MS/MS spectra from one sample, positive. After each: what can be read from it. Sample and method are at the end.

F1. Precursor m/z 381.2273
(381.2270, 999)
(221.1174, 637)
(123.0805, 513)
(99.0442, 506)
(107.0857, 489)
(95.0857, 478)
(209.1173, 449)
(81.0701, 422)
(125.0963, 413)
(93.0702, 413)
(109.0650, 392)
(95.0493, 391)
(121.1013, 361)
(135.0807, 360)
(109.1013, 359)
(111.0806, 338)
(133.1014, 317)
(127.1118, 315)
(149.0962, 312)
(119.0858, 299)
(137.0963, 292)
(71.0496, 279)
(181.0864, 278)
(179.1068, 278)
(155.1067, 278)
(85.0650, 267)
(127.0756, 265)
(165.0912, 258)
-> Tentative composition C21H33O6+. Confidence 0.74. Retention 3.3 min.
Assigned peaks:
- 71.0496 C4H7O+
- 81.0701 C6H9+
- 85.0650 C5H9O+
- 93.0702 C7H9+
- 95.0493 C6H7O+
- 95.0857 C7H11+
- 99.0442 C5H7O2+
- 107.0857 C8H11+
- 109.0650 C7H9O+
- 109.1013 C8H13+
- 111.0806 C7H11O+
- 119.0858 C9H11+
- 127.0756 C7H11O2+
- 127.1118 C8H15O+
- 133.1014 C10H13+
- 137.0963 C9H13O+
- 149.0962 C10H13O+
- 155.1067 C9H15O2+
- 165.0912 C10H13O2+
- 179.1068 C11H15O2+
- 181.0864 C10H13O3+
- 209.1173 C12H17O3+
- 221.1174 C13H17O3+
- 381.2270 C21H33O6+ precursor

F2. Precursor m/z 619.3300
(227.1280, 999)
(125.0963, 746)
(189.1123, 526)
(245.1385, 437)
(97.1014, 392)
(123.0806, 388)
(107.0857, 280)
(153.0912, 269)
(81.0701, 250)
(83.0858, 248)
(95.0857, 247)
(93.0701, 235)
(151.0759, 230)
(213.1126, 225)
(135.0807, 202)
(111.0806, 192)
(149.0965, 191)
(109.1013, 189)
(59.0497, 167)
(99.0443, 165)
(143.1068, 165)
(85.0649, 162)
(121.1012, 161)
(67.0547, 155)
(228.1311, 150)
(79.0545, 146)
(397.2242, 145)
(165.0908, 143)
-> Tentative composition C30H51O13+. Another ion of the same compound would help confirm this. Confidence 0.72. Retention 3.3 min.
Assigned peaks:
- 59.0497 C3H7O+
- 67.0547 C5H7+
- 79.0545 C6H7+
- 81.0701 C6H9+
- 83.0858 C6H11+
- 85.0649 C5H9O+
- 93.0701 C7H9+
- 95.0857 C7H11+
- 97.1014 C7H13+
- 99.0443 C5H7O2+
- 107.0857 C8H11+
- 109.1013 C8H13+
- 111.0806 C7H11O+
- 143.1068 C8H15O2+
- 149.0965 C10H13O+
- 151.0759 C9H11O2+
- 153.0912 C9H13O2+
- 165.0908 C10H13O2+
- 189.1123 C9H17O4+
- 213.1126 C11H17O4+
- 227.1280 C12H19O4+
- 245.1385 C12H21O5+
- 397.2242 C21H33O7+

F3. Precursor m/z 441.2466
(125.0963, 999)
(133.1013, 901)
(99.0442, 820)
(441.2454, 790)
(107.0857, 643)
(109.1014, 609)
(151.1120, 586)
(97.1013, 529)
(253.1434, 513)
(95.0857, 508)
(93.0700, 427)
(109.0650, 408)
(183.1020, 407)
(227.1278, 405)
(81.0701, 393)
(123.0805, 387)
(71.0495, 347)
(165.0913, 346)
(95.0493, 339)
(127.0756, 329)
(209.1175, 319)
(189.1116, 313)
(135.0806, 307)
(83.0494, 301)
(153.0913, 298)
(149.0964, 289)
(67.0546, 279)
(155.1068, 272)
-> Tentative composition C23H37O8+. Confidence 0.56. Retention 3.3 min.
Assigned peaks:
- 67.0546 C5H7+
- 71.0495 C4H7O+
- 81.0701 C6H9+
- 83.0494 C5H7O+
- 93.0700 C7H9+
- 95.0493 C6H7O+
- 95.0857 C7H11+
- 97.1013 C7H13+
- 99.0442 C5H7O2+
- 107.0857 C8H11+
- 109.0650 C7H9O+
- 109.1014 C8H13+
- 127.0756 C7H11O2+
- 133.1013 C10H13+
- 149.0964 C10H13O+
- 151.1120 C10H15O+
- 153.0913 C9H13O2+
- 155.1068 C9H15O2+
- 165.0913 C10H13O2+
- 183.1020 C10H15O3+
- 189.1116 C9H17O4+
- 209.1175 C12H17O3+
- 227.1278 C12H19O4+
- 253.1434 C14H21O4+
- 441.2454 C23H37O8+ precursor

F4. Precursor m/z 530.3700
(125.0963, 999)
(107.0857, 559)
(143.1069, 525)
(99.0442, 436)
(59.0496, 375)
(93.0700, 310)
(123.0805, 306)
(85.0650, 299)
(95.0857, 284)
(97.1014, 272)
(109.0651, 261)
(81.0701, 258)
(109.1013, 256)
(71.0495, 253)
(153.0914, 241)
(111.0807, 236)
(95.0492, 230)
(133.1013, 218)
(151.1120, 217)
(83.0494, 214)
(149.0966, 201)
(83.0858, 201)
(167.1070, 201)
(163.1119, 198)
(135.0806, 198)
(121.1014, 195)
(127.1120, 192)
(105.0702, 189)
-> Likely formula C28H48O8 ([M+NH4]+, ion C28H52NO8+). Confidence 0.77. Retention 3.3 min.
Assigned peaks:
- 59.0496 C3H7O+
- 71.0495 C4H7O+
- 81.0701 C6H9+
- 83.0494 C5H7O+
- 83.0858 C6H11+
- 85.0650 C5H9O+
- 93.0700 C7H9+
- 95.0492 C6H7O+
- 95.0857 C7H11+
- 97.1014 C7H13+
- 99.0442 C5H7O2+
- 105.0702 C8H9+
- 107.0857 C8H11+
- 109.0651 C7H9O+
- 109.1013 C8H13+
- 111.0807 C7H11O+
- 127.1120 C8H15O+
- 133.1013 C10H13+
- 143.1069 C8H15O2+
- 149.0966 C10H13O+
- 151.1120 C10H15O+
- 153.0914 C9H13O2+
- 163.1119 C11H15O+
- 167.1070 C10H15O2+

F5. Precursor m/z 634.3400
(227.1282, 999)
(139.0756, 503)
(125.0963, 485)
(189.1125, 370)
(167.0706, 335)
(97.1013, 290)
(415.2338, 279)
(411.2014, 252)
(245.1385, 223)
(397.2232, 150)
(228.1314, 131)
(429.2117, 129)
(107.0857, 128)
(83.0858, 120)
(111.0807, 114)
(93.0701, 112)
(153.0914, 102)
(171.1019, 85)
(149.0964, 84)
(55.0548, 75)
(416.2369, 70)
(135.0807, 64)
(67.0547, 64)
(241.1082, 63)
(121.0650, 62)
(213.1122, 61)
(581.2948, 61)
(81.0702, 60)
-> Tentative composition C30H52NO13+. Confidence 0.69. Retention 3.3 min.
Assigned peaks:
- 55.0548 C4H7+
- 67.0547 C5H7+
- 81.0702 C6H9+
- 83.0858 C6H11+
- 93.0701 C7H9+
- 97.1013 C7H13+
- 107.0857 C8H11+
- 111.0807 C7H11O+
- 121.0650 C8H9O+
- 139.0756 C8H11O2+
- 149.0964 C10H13O+
- 153.0914 C9H13O2+
- 167.0706 C9H11O3+
- 171.1019 C9H15O3+
- 189.1125 C9H17O4+
- 213.1122 C11H17O4+
- 227.1282 C12H19O4+
- 241.1082 C12H17O5+
- 245.1385 C12H21O5+
- 397.2232 C21H33O7+
- 411.2014 C21H31O8+
- 415.2338 C21H35O8+
- 429.2117 C21H33O9+
- 581.2948 C30H45O11+

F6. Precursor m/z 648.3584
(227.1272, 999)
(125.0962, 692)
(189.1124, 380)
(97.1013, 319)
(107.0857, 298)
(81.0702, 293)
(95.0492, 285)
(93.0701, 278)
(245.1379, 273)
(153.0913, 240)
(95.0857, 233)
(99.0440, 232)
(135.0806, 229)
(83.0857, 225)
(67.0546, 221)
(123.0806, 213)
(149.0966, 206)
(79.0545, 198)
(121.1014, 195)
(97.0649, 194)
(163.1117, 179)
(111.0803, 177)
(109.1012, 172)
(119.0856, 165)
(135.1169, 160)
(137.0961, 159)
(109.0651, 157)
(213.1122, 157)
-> Tentative composition C31H54NO13+. Another ion of the same compound would help confirm this. Confidence 0.60. Retention 3.3 min.
Assigned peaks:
- 67.0546 C5H7+
- 79.0545 C6H7+
- 81.0702 C6H9+
- 83.0857 C6H11+
- 93.0701 C7H9+
- 95.0492 C6H7O+
- 95.0857 C7H11+
- 97.0649 C6H9O+
- 97.1013 C7H13+
- 99.0440 C5H7O2+
- 107.0857 C8H11+
- 109.0651 C7H9O+
- 109.1012 C8H13+
- 111.0803 C7H11O+
- 119.0856 C9H11+
- 135.1169 C10H15+
- 137.0961 C9H13O+
- 149.0966 C10H13O+
- 153.0913 C9H13O2+
- 163.1117 C11H15O+
- 189.1124 C9H17O4+
- 213.1122 C11H17O4+
- 227.1272 C12H19O4+
- 245.1379 C12H21O5+

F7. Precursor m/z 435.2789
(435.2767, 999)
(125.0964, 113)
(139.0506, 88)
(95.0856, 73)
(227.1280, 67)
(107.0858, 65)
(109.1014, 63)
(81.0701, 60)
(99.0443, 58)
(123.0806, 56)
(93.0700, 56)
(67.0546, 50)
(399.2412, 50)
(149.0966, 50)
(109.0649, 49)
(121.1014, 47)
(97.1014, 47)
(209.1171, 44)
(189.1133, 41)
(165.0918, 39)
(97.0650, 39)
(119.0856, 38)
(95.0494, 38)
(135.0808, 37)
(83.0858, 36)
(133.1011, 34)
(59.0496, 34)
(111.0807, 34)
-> Fragments with one fitting formula: 133.1011 C10H13+, 119.0856 C9H11+, 109.1014 C8H13+, 107.0858 C8H11+, 97.1014 C7H13+, 95.0856 C7H11+, 93.0700 C7H9+, 83.0858 C6H11+, 81.0701 C6H9+, 67.0546 C5H7+, 59.0496 C3H7O+. Formula: undetermined. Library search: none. Retention 3.3 min.

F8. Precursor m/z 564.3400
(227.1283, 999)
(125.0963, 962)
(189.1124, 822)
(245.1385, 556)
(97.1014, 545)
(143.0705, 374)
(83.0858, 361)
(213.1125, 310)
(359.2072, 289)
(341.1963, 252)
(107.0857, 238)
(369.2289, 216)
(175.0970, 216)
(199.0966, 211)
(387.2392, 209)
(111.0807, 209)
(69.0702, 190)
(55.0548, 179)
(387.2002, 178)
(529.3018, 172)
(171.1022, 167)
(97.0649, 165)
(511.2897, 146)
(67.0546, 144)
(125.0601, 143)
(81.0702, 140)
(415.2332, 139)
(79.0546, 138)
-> Tentative composition C27H50NO11+. Retention 3.3 min.
Assigned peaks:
- 55.0548 C4H7+
- 67.0546 C5H7+
- 69.0702 C5H9+
- 79.0546 C6H7+
- 81.0702 C6H9+
- 83.0858 C6H11+
- 97.0649 C6H9O+
- 97.1014 C7H13+
- 107.0857 C8H11+
- 111.0807 C7H11O+
- 125.0601 C7H9O2+
- 143.0705 C7H11O3+
- 171.1022 C9H15O3+
- 175.0970 C8H15O4+
- 189.1124 C9H17O4+
- 199.0966 C10H15O4+
- 213.1125 C11H17O4+
- 227.1283 C12H19O4+
- 245.1385 C12H21O5+
- 341.1963 C18H29O6+
- 359.2072 C18H31O7+
- 369.2289 C20H33O6+
- 387.2002 C19H31O8+
- 387.2392 C20H35O7+
- 415.2332 C21H35O8+
- 511.2897 C27H43O9+
- 529.3018 C27H45O10+

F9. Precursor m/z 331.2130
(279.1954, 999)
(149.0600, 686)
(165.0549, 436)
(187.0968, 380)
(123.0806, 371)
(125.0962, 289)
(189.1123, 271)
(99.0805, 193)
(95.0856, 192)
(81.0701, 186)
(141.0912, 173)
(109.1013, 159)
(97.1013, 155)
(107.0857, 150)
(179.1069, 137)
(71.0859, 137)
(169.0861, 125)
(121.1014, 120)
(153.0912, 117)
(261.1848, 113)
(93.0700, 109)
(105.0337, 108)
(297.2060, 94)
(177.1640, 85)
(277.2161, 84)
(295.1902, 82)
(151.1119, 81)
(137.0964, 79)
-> Tentative composition C17H31O6+. This scan alone may not settle the call. Confidence 0.70. Retention 3.3 min.
Assigned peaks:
- 71.0859 C5H11+
- 81.0701 C6H9+
- 93.0700 C7H9+
- 95.0856 C7H11+
- 97.1013 C7H13+
- 99.0805 C6H11O+
- 105.0337 C7H5O+
- 107.0857 C8H11+
- 109.1013 C8H13+
- 137.0964 C9H13O+
- 141.0912 C8H13O2+
- 149.0600 C9H9O2+
- 151.1119 C10H15O+
- 153.0912 C9H13O2+
- 165.0549 C9H9O3+
- 169.0861 C9H13O3+
- 177.1640 C13H21+
- 179.1069 C11H15O2+
- 187.0968 C9H15O4+
- 189.1123 C9H17O4+
- 295.1902 C17H27O4+

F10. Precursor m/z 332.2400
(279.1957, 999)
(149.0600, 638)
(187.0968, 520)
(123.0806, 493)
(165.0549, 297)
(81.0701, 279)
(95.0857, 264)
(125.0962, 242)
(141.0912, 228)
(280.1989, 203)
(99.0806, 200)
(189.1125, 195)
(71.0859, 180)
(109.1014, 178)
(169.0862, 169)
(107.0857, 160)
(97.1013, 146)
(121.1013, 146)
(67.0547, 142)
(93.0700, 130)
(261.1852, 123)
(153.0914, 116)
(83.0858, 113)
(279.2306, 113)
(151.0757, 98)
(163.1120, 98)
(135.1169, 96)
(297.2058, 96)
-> Fragments with one fitting formula: 135.1169 C10H15+, 109.1014 C8H13+, 107.0857 C8H11+, 97.1013 C7H13+, 95.0857 C7H11+, 93.0700 C7H9+, 83.0858 C6H11+, 81.0701 C6H9+, 71.0859 C5H11+, 67.0547 C5H7+. Formula: undetermined. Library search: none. Retention 3.3 min.

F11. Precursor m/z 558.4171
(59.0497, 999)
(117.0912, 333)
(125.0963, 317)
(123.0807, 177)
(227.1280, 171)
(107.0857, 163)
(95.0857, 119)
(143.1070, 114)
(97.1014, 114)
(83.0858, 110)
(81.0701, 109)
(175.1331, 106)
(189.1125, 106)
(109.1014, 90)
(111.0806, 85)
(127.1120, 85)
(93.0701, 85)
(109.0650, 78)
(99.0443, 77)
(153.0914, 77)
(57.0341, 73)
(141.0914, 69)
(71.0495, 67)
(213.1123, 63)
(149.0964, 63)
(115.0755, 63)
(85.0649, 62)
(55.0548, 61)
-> Likely PPG (9), CC(O)COC(C)COC(C)COC(C)COC(C)COC(C)COC(C)COC(C)COC(C)CO (C27H56O10, [M+NH4]+). Confidence 0.88. Retention 3.3 min.
Assigned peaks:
- 55.0548 C4H7+
- 57.0341 C3H5O+
- 59.0497 C3H7O+
- 71.0495 C4H7O+
- 81.0701 C6H9+
- 83.0858 C6H11+
- 85.0649 C5H9O+
- 93.0701 C7H9+
- 95.0857 C7H11+
- 97.1014 C7H13+
- 99.0443 C5H7O2+
- 107.0857 C8H11+
- 109.0650 C7H9O+
- 109.1014 C8H13+
- 111.0806 C7H11O+
- 115.0755 C6H11O2+
- 117.0912 C6H13O2+
- 127.1120 C8H15O+
- 141.0914 C8H13O2+
- 143.1070 C8H15O2+
- 149.0964 C10H13O+
- 153.0914 C9H13O2+
- 175.1331 C9H19O3+
- 189.1125 C9H17O4+
- 213.1123 C11H17O4+
- 227.1280 C12H19O4+
Candidates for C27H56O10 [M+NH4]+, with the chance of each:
- PPG (9), CC(O)COC(C)COC(C)COC(C)COC(C)COC(C)COC(C)COC(C)COC(C)CO: 88%
- none of these: 12%

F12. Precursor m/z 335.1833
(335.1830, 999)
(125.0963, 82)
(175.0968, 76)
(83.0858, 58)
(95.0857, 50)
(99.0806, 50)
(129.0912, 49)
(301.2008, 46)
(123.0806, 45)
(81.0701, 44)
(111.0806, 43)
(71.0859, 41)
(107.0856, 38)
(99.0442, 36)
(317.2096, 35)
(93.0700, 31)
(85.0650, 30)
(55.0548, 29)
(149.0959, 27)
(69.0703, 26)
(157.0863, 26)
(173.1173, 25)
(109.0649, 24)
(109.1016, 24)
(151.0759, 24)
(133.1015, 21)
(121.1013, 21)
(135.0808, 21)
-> Likely formula C17H28O5 ([M+Na]+, ion C17H28NaO5+). Confidence 0.83. Retention 3.3 min.
Assigned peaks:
- 55.0548 C4H7+
- 69.0703 C5H9+
- 71.0859 C5H11+
- 81.0701 C6H9+
- 83.0858 C6H11+
- 85.0650 C5H9O+
- 93.0700 C7H9+
- 95.0857 C7H11+
- 99.0442 C5H7O2+
- 99.0806 C6H11O+
- 107.0856 C8H11+
- 109.0649 C7H9O+
- 109.1016 C8H13+
- 111.0806 C7H11O+
- 129.0912 C7H13O2+
- 133.1015 C10H13+
- 149.0959 C10H13O+
- 151.0759 C9H11O2+
- 157.0863 C8H13O3+
- 173.1173 C9H17O3+
- 175.0968 C8H15O4+
- 335.1830 C17H28NaO5+ precursor

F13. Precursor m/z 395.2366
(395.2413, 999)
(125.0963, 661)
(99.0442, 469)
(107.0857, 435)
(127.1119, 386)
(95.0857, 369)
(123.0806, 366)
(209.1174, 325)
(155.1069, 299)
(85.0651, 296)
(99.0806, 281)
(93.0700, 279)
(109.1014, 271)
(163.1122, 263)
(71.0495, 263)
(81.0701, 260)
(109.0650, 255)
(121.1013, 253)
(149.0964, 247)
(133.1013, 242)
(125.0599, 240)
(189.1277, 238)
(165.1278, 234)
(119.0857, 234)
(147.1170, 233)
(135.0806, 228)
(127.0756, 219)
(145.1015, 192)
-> Fragments with one fitting formula: 147.1170 C11H15+, 145.1015 C11H13+, 133.1013 C10H13+, 119.0857 C9H11+, 109.1014 C8H13+, 107.0857 C8H11+, 95.0857 C7H11+, 93.0700 C7H9+, 81.0701 C6H9+. Tentative formulas, best first: C21H35N2O3S+ 0.23. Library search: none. Retention 3.4 min.

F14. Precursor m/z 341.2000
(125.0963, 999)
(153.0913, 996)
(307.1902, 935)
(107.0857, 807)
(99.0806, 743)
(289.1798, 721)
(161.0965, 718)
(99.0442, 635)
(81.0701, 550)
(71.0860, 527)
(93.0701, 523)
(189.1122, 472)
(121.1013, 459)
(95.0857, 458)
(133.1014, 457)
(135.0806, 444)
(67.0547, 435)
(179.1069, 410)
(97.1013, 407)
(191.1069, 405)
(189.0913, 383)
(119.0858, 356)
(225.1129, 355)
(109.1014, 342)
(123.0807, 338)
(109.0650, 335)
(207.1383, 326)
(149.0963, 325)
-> Fragments with one fitting formula: 133.1014 C10H13+, 119.0858 C9H11+, 109.1014 C8H13+, 107.0857 C8H11+, 97.1013 C7H13+, 95.0857 C7H11+, 93.0701 C7H9+, 81.0701 C6H9+, 71.0860 C5H11+, 67.0547 C5H7+. Formula: undetermined. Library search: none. Retention 3.4 min.

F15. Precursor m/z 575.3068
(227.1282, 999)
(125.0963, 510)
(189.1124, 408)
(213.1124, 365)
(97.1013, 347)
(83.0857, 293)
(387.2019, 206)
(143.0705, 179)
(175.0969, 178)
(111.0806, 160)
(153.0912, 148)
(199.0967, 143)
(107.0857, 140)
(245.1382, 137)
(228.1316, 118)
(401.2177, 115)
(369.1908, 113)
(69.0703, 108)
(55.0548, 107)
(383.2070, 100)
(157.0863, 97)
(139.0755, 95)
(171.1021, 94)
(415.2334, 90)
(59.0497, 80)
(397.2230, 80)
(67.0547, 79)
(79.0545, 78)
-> Tentative composition C28H47O12+. Retention 3.4 min.
Assigned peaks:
- 55.0548 C4H7+
- 59.0497 C3H7O+
- 67.0547 C5H7+
- 69.0703 C5H9+
- 79.0545 C6H7+
- 83.0857 C6H11+
- 97.1013 C7H13+
- 107.0857 C8H11+
- 111.0806 C7H11O+
- 139.0755 C8H11O2+
- 143.0705 C7H11O3+
- 153.0912 C9H13O2+
- 157.0863 C8H13O3+
- 171.1021 C9H15O3+
- 175.0969 C8H15O4+
- 189.1124 C9H17O4+
- 199.0967 C10H15O4+
- 213.1124 C11H17O4+
- 227.1282 C12H19O4+
- 245.1382 C12H21O5+
- 369.1908 C19H29O7+
- 383.2070 C20H31O7+
- 387.2019 C19H31O8+
- 397.2230 C21H33O7+
- 401.2177 C20H33O8+
- 415.2334 C21H35O8+

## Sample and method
Organism: Homo sapiens
Acquired on: Q Exactive
Sample metadata: material: arm skin swab; method: C18 reverse phase, positive ESI, Q Exactive; extract: ethanol-water (9:1); time: day 2
Repository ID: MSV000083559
